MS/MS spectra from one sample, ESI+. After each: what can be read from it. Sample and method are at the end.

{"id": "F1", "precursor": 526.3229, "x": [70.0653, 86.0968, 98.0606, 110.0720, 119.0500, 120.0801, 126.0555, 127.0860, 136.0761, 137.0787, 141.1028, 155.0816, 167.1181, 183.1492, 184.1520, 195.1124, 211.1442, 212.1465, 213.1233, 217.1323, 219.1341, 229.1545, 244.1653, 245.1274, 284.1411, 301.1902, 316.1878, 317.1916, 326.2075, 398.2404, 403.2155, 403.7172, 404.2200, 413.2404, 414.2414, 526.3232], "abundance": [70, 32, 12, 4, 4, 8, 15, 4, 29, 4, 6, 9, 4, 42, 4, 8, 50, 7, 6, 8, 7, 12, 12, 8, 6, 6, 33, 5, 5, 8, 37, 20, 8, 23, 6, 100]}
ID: Likely formula C25H43N5O7 ([M+H]+, ion C25H44N5O7+). Class: Polypeptides. A better scan would help confirm this. Estimated probability 0.89. RT = 4.1 min.
Peaks: 70.0653: C4H8N+; 86.0968: C5H12N+; 98.0606: C5H8NO+; 110.0720: C5H8N3+; 119.0500: C8H7O+; 120.0801: C8H10N+; 126.0555: C6H8NO2+; 127.0860: C6H11N2O+; 136.0761: C8H10NO+; 141.1028: C7H13N2O+; 155.0816: C7H11N2O2+; 167.1181: C9H15N2O+; 183.1492: C10H19N2O+; 195.1124: C10H15N2O2+; 211.1442: C11H19N2O2+; 213.1233: C10H17N2O3+; 217.1323: C11H15N5+•; 219.1341: C9H19N2O4+; 229.1545: C11H21N2O3+; 244.1653: C11H22N3O3+; 245.1274: C14H17N2O2+; 301.1902: C18H25N2O2+; 326.2075: C16H28N3O4+; 398.2404: C18H32N5O5+; 526.3232: C25H44N5O7+ (precursor)

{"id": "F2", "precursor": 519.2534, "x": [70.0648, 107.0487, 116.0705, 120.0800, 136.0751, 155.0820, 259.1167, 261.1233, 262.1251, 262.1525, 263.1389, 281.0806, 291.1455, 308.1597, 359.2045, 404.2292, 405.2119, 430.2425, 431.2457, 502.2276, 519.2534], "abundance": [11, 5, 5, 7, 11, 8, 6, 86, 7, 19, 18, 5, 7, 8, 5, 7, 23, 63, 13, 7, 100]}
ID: Likely formula C22H36N6O7 ([M+Na]+, ion C22H36N6NaO7+). Another ion of the same compound would help confirm this. Estimated probability 0.71. RT = 1.8 min.
Peaks: 70.0648: C4H8N+; 107.0487: C7H7O+; 116.0705: C5H10NO2+; 120.0800: C8H10N+; 136.0751: C8H10NO+; 155.0820: C7H11N2O2+; 261.1233: C14H17N2O3+; 262.1525: C12H21N3NaO2+; 263.1389: C14H19N2O3+; 291.1455: C14H19N4O3+; 308.1597: C15H22N3O4+; 404.2292: C20H30N5O4+; 430.2425: C20H33N5NaO4+ (loss of C2H3NO3); 502.2276: C22H33N5NaO7+ (loss of NH3); 519.2534: C22H36N6NaO7+ (precursor)

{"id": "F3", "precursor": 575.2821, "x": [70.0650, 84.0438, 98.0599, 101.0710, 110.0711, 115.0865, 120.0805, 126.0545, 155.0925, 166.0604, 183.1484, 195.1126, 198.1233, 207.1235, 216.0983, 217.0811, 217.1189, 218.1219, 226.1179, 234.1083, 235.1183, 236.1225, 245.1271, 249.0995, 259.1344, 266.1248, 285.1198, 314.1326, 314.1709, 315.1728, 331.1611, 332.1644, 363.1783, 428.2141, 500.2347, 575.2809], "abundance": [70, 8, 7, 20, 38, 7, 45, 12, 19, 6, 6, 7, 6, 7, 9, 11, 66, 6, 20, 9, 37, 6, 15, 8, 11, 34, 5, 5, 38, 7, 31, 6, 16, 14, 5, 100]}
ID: [M+H]+ of C27H38N6O8; a weak lead is NC(=O)CCC(NC(=O)C1CCCN1C(=O)C1CCCN1C(=O)C(N)Cc1ccccc1)C(=O)NC(CO)C(=O)O or something close to it. Estimated probability 0.52. RT = 1.9 min.
Chance of each structure for C27H38N6O8 [M+H]+: 0.44 NC(=O)CCC(NC(=O)C1CCCN1C(=O)C1CCCN1C(=O)C(N)Cc1ccccc1)C(=O)NC(CO)C(=O)O; 0.56 not listed
Peaks: 70.0650: C4H8N+; 84.0438: C4H6NO+; 98.0599: C5H8NO+; 101.0710: C4H9N2O+; 110.0711: C5H8N3+; 115.0865: C5H11N2O+; 120.0805: C8H10N+; 126.0545: C6H8NO2+; 155.0925: C6H11N4O+; 166.0604: C7H8N3O2+; 183.1484: C10H19N2O+; 195.1126: C10H15N2O2+; 198.1233: C9H16N3O2+; 216.0983: C8H14N3O4+; 217.0811: C8H13N2O5+; 226.1179: C10H16N3O3+; 234.1083: C8H16N3O5+; 245.1271: C12H15N5O+•; 249.0995: C13H15NO4+•; 259.1344: C19H17N+•; 266.1248: C11H16N5O3+; 285.1198: C11H17N4O5+; 314.1709: C14H24N3O5+; 331.1611: C13H23N4O6+; 363.1783: C16H23N6O4+; 428.2141: C18H30N5O7+; 575.2809: C27H39N6O8+ (precursor)

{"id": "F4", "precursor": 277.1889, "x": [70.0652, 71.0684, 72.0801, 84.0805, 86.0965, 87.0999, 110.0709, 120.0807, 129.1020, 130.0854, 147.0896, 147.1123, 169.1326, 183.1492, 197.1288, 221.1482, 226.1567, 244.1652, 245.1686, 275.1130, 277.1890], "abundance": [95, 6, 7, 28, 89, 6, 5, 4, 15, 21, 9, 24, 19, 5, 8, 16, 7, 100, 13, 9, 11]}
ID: Small ions: 147.1123 C6H15N2O2+, 129.1020 C6H13N2O+, 86.0965 C5H12N+, 84.0805 C5H10N+, 72.0801 C4H10N+, 70.0652 C4H8N+. RT = 1.9 min

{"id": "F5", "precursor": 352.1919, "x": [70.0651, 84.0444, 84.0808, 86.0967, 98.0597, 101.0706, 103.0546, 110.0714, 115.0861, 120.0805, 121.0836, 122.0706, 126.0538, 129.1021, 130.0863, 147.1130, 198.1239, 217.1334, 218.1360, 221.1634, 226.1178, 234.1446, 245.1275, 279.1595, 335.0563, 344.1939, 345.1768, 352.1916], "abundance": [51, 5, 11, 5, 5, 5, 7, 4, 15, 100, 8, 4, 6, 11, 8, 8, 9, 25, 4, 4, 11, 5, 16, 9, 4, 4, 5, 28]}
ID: Small ions: 147.1130 C6H15N2O2+, 130.0863 C6H12NO2+, 129.1021 C6H13N2O+, 120.0805 C8H10N+, 115.0861 C5H11N2O+, 103.0546 C8H7+, 84.0808 C5H10N+, 84.0444 C4H6NO+, 70.0651 C4H8N+. RT = 1.9 min

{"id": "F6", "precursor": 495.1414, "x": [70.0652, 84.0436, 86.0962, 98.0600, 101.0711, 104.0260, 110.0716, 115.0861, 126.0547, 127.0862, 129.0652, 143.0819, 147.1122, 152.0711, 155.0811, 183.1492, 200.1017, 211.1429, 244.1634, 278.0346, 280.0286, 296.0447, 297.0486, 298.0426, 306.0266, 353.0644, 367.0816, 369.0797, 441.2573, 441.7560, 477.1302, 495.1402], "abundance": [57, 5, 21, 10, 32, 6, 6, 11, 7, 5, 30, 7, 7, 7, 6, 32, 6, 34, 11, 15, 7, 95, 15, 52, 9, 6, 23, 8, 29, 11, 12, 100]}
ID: Neutral losses: H2O to 477.1302. Small ions: 155.0811 C7H11N2O2+, 152.0711 C8H10NO2+, 147.1122 C6H15N2O2+, 143.0819 C6H11N2O2+, 129.0652 C5H9N2O2+, 127.0862 C6H11N2O+, 126.0547 C6H8NO2+, 115.0861 C5H11N2O+, 101.0711 C4H9N2O+, 98.0600 C5H8NO+, 86.0962 C5H12N+, 70.0652 C4H8N+. RT = 3.6 min

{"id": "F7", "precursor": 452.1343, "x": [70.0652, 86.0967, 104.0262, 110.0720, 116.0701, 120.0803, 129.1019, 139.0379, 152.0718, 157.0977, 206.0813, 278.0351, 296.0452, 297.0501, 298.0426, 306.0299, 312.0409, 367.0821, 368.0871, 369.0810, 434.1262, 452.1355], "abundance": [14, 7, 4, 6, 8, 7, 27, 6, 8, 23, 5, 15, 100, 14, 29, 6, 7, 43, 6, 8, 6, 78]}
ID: Small ions: 129.1019 C6H13N2O+, 120.0803 C8H10N+, 116.0701 C5H10NO2+, 86.0967 C5H12N+, 70.0652 C4H8N+. RT = 4.4 min

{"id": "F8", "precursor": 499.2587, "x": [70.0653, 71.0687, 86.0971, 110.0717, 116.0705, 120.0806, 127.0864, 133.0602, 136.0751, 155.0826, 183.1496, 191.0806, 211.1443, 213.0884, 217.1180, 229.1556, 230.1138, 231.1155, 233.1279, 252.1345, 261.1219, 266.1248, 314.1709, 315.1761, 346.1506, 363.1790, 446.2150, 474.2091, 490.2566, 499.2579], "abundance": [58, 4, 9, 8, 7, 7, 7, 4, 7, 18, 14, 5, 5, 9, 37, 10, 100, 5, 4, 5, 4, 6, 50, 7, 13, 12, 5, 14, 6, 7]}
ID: Small ions: 127.0864 C6H11N2O+, 120.0806 C8H10N+, 116.0705 C5H10NO2+, 70.0653 C4H8N+. RT = 4.8 min

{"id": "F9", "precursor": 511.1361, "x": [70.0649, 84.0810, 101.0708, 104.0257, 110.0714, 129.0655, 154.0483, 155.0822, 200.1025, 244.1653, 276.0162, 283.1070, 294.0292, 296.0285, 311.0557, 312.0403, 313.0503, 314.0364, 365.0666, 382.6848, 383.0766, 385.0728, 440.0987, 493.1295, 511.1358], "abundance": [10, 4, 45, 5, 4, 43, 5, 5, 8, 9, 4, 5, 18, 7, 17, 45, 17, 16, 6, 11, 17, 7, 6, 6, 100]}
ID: Small ions: 129.0655 C5H9N2O2+, 110.0714 C5H8N3+, 101.0708 C4H9N2O+, 84.0810 C5H10N+, 70.0649 C4H8N+. Candidate ion formulas, none certain: C26H19N6O6+ (85% of fragment height). RT = 1.9 min

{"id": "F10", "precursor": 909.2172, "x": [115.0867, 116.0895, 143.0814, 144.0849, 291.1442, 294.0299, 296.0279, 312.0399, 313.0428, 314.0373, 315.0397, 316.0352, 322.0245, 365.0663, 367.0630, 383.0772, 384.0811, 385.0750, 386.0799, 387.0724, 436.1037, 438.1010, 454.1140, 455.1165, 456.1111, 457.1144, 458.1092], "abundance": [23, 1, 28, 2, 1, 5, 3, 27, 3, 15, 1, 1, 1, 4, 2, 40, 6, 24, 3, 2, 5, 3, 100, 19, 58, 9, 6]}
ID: Small ions: 143.0814 C6H11N2O2+, 115.0867 C5H11N2O+. RT = 2.0 min

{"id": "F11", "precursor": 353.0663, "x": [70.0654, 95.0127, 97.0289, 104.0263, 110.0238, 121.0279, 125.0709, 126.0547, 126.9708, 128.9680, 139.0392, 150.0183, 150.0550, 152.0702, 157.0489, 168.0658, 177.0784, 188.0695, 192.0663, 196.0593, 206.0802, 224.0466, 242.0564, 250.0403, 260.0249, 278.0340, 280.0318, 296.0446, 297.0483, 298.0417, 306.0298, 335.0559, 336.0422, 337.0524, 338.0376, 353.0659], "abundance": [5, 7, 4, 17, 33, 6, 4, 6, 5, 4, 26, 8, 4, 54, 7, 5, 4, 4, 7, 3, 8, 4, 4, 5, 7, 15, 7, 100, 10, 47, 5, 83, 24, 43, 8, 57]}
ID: Ion formula probably C13H19Cl2N2O5+. Estimated probability 0.68. RT = 3.6 min.
Chance of each structure for C13H18Cl2N2O5 [M+H]+: 0.22 CC1(C(Cl)Cl)OC(=O)C2=C(O)CC(O)CC2C1NC(=O)CN (in silico); 0.78 not listed
Peaks: 70.0654: C4H8N+; 95.0127: C5H3O2+; 97.0289: C5H5O2+; 104.0263: C4H7ClN+; 110.0238: C5H4NO2+; 121.0279: C7H5O2+; 126.0547: C6H8NO2+; 126.9708: C3H5Cl2O+; 139.0392: C7H7O3+; 150.0183: C7H4NO3+; 150.0550: C8H8NO2+; 152.0702: C8H10NO2+; 157.0489: C7H9O4+; 168.0658: C8H10NO3+; 192.0663: C10H10NO3+; 206.0802: C11H12NO3+; 250.0403: C10H14Cl2NO2+; 278.0340: C11H14Cl2NO3+ (loss of C2H5NO2); 296.0446: C11H16Cl2NO4+ (loss of C2H3NO); 306.0298: C12H14Cl2NO4+ (loss of CH5NO); 335.0559: C13H17Cl2N2O4+ (loss of H2O); 353.0659: C13H19Cl2N2O5+ (precursor)

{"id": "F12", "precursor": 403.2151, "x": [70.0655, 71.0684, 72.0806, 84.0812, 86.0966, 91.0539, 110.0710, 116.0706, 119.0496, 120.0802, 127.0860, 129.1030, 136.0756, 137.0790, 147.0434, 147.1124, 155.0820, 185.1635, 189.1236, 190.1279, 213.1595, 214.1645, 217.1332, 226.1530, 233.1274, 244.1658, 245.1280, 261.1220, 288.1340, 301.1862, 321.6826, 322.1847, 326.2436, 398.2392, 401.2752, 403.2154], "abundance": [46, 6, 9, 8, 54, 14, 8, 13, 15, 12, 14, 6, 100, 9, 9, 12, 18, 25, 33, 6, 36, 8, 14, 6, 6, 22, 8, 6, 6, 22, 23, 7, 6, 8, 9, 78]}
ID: Small ions: 155.0820 C7H11N2O2+, 147.1124 C6H15N2O2+, 136.0756 C8H10NO+, 120.0802 C8H10N+, 116.0706 C5H10NO2+, 110.0710 C5H8N3+, 91.0539 C7H7+, 86.0966 C5H12N+, 84.0812 C5H10N+, 72.0806 C4H10N+, 70.0655 C4H8N+. RT = 3.9 min

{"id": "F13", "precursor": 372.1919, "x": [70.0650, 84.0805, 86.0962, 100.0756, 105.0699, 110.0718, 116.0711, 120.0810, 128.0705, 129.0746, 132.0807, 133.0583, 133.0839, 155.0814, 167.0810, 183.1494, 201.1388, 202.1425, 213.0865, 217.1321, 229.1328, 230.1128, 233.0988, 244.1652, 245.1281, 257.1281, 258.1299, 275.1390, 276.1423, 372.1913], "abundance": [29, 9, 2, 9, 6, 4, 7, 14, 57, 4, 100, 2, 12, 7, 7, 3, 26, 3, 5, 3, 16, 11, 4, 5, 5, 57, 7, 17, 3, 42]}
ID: Likely formula C20H25N3O4 ([M+H]+, ion C20H26N3O4+). Estimated probability 0.73. RT = 4.5 min.
Peaks: 70.0650: C4H8N+; 84.0805: C5H10N+; 100.0756: C5H10NO+; 105.0699: C8H9+; 110.0718: C5H8N3+; 116.0711: C5H10NO2+; 120.0810: C8H10N+; 128.0705: C6H10NO2+; 132.0807: C9H10N+; 155.0814: C7H11N2O2+; 167.0810: C8H11N2O2+; 201.1388: C13H17N2+; 213.0865: C9H13N2O4+; 229.1328: C14H17N2O+; 230.1128: C9H16N3O4+; 245.1281: C14H17N2O2+; 257.1281: C15H17N2O2+; 275.1390: C15H19N2O3+ (loss of C5H7NO); 372.1913: C20H26N3O4+ (precursor)

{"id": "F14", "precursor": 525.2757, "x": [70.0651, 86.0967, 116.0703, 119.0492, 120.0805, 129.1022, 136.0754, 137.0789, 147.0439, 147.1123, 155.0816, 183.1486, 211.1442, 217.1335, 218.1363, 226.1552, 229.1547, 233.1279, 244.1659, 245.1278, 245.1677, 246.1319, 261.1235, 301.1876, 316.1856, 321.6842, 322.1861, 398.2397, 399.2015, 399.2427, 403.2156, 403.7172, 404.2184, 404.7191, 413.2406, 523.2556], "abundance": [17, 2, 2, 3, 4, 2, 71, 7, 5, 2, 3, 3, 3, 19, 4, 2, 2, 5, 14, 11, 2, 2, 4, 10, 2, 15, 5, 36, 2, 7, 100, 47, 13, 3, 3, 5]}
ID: Small ions: 136.0754 C8H10NO+, 70.0651 C4H8N+. RT = 4.4 min

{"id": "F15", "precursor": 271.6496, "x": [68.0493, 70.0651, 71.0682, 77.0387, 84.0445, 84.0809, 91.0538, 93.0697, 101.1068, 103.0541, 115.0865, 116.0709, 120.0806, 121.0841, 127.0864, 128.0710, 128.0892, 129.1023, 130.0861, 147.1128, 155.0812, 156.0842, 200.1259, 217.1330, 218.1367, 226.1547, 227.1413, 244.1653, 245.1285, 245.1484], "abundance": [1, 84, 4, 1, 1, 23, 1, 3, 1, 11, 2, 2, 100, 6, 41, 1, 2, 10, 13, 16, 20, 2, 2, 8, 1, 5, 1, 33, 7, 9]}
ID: Small ions: 70.0651 C4H8N+. RT = 1.5 min

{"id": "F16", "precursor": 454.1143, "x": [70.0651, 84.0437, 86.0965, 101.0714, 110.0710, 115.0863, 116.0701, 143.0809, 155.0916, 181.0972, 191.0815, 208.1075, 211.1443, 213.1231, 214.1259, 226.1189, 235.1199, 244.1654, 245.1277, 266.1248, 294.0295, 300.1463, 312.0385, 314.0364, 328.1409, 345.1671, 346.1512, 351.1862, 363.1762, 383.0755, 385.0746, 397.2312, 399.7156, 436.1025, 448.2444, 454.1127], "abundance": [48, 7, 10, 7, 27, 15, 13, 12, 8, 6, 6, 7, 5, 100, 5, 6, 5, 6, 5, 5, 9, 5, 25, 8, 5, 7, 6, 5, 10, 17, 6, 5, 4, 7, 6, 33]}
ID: Likely formula C17H25Cl2N3O7 ([M+H]+, ion C17H26Cl2N3O7+). A better scan would help confirm this. Estimated probability 0.88. RT = 3.2 min.
Chance of each structure for C17H25Cl2N3O7 [M+H]+: 0.07 CC(N)C(=O)NC(C)C(=O)NC1C2C(=C(O)OC1(C)C(Cl)Cl)C(=O)CC(O)C2O (in silico); 0.06 CC(N)C(=O)CC(NC1C2C(C(=O)CC(O)C2O)C(=O)OC1(C)C(Cl)Cl)C(N)=O; 0.87 not listed
Peaks: 70.0651: C4H8N+; 84.0437: C4H6NO+; 86.0965: C5H12N+; 101.0714: C4H9N2O+; 110.0710: C5H8N3+; 115.0863: C5H11N2O+; 116.0701: C5H10NO2+; 143.0809: C6H11N2O2+; 181.0972: C9H13N2O2+; 191.0815: C10H11N2O2+; 208.1075: C10H14N3O2+; 211.1443: C11H19N2O2+; 213.1231: C10H17N2O3+; 226.1189: C10H16N3O3+; 235.1199: C10H20ClN2O2+; 244.1654: C11H22N3O3+; 245.1277: C14H17N2O2+; 294.0295: C11H14Cl2NO4+; 300.1463: C14H23ClN3O2+; 312.0385: C14H13ClO6+•; 328.1409: C15H23ClN3O3+; 383.0755: C14H21Cl2N2O6+ (loss of C3H5NO); 436.1025: C17H24Cl2N3O6+ (loss of H2O); 454.1127: C17H26Cl2N3O7+ (precursor)

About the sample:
Sample origin: Burkholderia
MS platform: impact
Medium: LB
Extract: solid-phase extraction
Time: 24 h
Strain: Burkholderia multivorans CF-1
Project: Burkholderia trimethoprim LB
Repository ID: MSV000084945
